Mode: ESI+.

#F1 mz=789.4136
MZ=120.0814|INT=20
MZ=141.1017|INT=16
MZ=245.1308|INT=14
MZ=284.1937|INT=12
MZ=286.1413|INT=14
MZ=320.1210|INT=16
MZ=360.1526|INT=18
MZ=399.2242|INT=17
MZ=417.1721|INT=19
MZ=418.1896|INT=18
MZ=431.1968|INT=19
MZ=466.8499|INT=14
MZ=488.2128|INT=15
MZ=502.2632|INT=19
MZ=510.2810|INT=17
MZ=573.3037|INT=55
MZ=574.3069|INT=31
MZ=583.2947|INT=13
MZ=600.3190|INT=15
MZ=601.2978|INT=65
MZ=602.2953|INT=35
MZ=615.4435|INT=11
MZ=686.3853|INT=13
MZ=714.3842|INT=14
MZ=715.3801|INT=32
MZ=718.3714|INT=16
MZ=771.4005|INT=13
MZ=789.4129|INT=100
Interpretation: Neutral losses: H2O to 771.4005, C2H5NO2 to 714.3842. Fragments with one fitting formula: 120.0814 C8H10N+. Often a marker: 120.0814 (phenylalanine immonium); isomers are possible. Observed at 4.1 min.

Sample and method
Mass spectrometer: maXis
Run details: run type: medium control
Title: Bicarbonate and Pseudomonas 3D
